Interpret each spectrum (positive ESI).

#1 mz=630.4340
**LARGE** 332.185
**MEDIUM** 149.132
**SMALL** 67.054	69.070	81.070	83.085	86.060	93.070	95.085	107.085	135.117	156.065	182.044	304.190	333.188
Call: By mass alone: 149.132 C11H17+, 81.070 C6H9+. Ranked ion formulas (unconfirmed): C37H60NO7+, score 0.42. Observed at 8.7 min.

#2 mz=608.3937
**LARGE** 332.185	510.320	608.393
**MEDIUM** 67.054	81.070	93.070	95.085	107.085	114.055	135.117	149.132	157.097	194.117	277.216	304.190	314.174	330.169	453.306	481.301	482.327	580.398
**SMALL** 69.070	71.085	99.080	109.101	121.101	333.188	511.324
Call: Losses from the precursor: CO to 580.398. Ranked ion formulas (unconfirmed): C37H54NO6+, score 0.57. Under C37H54NO6+: fragments: 510.320 C31H44NO5+, 332.185 C19H26NO4+, 330.169 C19H24NO4+, 194.117 C11H16NO2+. Observed at 8.8 min.

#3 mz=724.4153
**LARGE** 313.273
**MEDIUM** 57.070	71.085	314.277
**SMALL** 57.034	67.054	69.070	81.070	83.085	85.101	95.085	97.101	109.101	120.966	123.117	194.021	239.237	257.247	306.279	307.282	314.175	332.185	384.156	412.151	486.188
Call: By mass alone: 95.085 C7H11+, 71.085 C5H11+, 57.070 C4H9+. Observed at 8.8 min.

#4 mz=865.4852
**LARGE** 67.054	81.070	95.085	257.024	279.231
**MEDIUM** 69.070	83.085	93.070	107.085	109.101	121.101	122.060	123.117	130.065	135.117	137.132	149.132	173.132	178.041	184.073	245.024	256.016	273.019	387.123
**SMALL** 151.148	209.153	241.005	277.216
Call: By mass alone: 95.085 C7H11+, 81.070 C6H9+, 67.054 C5H7+. Observed at 8.9 min.

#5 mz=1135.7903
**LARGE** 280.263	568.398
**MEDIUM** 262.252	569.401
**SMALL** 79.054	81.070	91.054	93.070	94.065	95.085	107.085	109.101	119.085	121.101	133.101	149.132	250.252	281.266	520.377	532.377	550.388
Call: The ion at 568.398 would be the monomer if this is a proton-bound dimer. By mass alone: 95.085 C7H11+, 81.070 C6H9+. Observed at 8.9 min.

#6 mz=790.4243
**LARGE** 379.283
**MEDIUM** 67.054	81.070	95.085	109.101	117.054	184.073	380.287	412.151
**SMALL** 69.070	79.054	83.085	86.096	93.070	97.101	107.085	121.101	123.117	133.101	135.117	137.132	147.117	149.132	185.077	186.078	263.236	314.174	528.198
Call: By mass alone: 95.085 C7H11+, 81.070 C6H9+, 67.054 C5H7+. Observed at 8.9 min.

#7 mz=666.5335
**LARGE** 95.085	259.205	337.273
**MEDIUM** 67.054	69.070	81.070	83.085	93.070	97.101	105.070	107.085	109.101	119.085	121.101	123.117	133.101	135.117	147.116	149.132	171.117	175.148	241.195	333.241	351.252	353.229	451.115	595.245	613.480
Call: By mass alone: 95.085 C7H11+, 81.070 C6H9+, 67.054 C5H7+. Observed at 9.0 min.

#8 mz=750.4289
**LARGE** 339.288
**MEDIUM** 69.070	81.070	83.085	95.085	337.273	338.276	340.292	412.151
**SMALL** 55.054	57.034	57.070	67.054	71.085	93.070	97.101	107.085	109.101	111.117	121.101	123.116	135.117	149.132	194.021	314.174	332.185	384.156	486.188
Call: By mass alone: 95.085 C7H11+, 81.070 C6H9+, 69.070 C5H9+. Observed at 9.0 min.

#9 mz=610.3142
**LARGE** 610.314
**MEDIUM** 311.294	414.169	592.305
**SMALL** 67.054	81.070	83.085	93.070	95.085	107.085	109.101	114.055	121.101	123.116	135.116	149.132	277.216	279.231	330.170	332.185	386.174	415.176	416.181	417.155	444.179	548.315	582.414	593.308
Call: Losses from the precursor: H2O to 592.305. By mass alone: 95.085 C7H11+, 81.070 C6H9+, 67.054 C5H7+. Observed at 9.0 min.

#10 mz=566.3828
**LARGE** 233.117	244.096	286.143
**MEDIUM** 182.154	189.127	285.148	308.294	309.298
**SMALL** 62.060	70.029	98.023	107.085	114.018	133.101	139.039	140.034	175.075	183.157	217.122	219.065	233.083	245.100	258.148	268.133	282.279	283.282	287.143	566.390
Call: By mass alone: 114.018 C4H4NO3+, 98.023 C4H4NO2+, 62.060 C2H8NO+. Ranked ion formulas (unconfirmed): C35H52NO5+, score 0.81. Observed at 9.3 min.

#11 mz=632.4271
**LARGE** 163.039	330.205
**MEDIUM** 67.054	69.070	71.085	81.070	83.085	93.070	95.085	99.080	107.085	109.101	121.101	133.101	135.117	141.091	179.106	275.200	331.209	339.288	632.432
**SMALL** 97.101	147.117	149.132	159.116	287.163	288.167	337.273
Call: Ranked ion formulas (unconfirmed): C33H63NO8P+, score 0.62. The first would be C33H62NO8P as [M+H]+. Under C33H63NO8P+: fragment formulas: 339.288 C21H39O3+, 330.205 C20H28NO3+, 163.039 C9H7O3+, 95.085 C7H11+, 81.070 C6H9+, 67.054 C5H7+. Observed at 9.4 min.

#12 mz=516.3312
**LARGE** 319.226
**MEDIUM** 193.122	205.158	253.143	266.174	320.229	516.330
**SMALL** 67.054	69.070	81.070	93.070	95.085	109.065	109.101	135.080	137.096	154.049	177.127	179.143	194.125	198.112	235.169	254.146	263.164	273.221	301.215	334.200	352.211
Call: Peaks explained: 319.226 C20H31O3+, 266.174 C15H24NO3+, 253.143 C14H21O4+, 205.158 C14H21O+, 193.122 C12H17O2+, 177.127 C12H17O+. Ion C30H46NO6+, likely [M+H]+ of C30H45NO6; structure open. Estimated probability 0.73. Observed at 9.6 min.

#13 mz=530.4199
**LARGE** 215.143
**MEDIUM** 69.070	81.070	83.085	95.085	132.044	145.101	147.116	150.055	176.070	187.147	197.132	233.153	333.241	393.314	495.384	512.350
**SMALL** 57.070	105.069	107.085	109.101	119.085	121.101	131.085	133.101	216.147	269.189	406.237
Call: Ranked ion formulas (unconfirmed): C33H56NO4+, score 0.85. Under C33H56NO4+: peaks explained: 333.241 C21H33O3+, 215.143 C15H19O+, 197.132 C15H17+, 150.055 C8H8NO2+, 81.070 C6H9+, 69.070 C5H9+. Observed at 9.8 min.

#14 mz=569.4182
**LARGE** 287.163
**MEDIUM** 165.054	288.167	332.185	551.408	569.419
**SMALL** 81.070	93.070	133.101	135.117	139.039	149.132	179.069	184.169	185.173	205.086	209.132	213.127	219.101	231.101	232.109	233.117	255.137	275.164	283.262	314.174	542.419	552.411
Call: Losses from the precursor: H2O to 551.408. Fragment formulas: 551.408 C36H55O4+, 287.163 C18H23O3+, 165.054 C9H9O3+, 139.039 C7H7O3+. Ion C36H57O5+, likely [M+H]+ of C36H56O5; structure open. Estimated probability 0.77. Observed at 10.1 min.

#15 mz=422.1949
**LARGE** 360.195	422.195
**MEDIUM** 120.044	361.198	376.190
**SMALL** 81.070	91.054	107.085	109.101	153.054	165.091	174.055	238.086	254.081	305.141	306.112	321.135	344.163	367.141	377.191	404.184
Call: Losses from the precursor: H2O to 404.184, CH2O2 to 376.190. Peaks explained: 376.190 C24H26NO3+, 360.195 C24H26NO2+. Ion C25H28NO5+, likely [M+H]+ of C25H27NO5; structure open. Estimated probability 0.72. Observed at 10.7 min.

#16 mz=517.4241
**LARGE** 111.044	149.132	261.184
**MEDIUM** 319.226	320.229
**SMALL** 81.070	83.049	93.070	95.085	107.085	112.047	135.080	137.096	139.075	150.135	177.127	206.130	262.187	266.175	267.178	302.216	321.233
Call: Peaks explained: 319.226 C20H31O3+, 261.184 C17H25O2+, 149.132 C11H17+, 111.044 C6H7O2+. Best ion formula, uncertain: C33H57O4+. Estimated probability 0.70. Observed at 10.9 min.

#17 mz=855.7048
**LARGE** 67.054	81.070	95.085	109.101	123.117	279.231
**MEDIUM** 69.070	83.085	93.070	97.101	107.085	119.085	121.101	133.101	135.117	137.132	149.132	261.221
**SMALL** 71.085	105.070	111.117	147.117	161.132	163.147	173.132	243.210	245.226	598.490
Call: By mass alone: 109.101 C8H13+, 95.085 C7H11+, 81.070 C6H9+. Observed at 11.9 min.

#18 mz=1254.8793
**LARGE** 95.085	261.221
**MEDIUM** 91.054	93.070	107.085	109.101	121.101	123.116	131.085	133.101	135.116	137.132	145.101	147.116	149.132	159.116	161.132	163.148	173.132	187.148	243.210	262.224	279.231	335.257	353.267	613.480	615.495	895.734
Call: By mass alone: 123.116 C9H15+, 109.101 C8H13+, 95.085 C7H11+. Observed at 12.0 min.

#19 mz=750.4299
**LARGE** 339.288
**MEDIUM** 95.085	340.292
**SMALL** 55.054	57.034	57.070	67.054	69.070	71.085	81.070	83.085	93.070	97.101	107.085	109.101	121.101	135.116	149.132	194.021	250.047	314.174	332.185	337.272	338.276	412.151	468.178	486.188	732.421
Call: By mass alone: 95.085 C7H11+, 83.085 C6H11+, 69.070 C5H9+. Ranked ion formulas (unconfirmed): C42H60N3O9+, score 0.31. Observed at 12.1 min.

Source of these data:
Source: Alternaria
Mass spectrometer: Q Exactive
Preparation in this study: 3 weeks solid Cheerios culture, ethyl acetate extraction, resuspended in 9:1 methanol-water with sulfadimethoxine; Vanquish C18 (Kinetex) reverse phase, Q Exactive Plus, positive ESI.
Material: fungal culture extract
Method: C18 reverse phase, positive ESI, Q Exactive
Extract: ethyl acetate
Time: 3 weeks
Dataset: Chemical and Genetic Fungal Diversity
Repository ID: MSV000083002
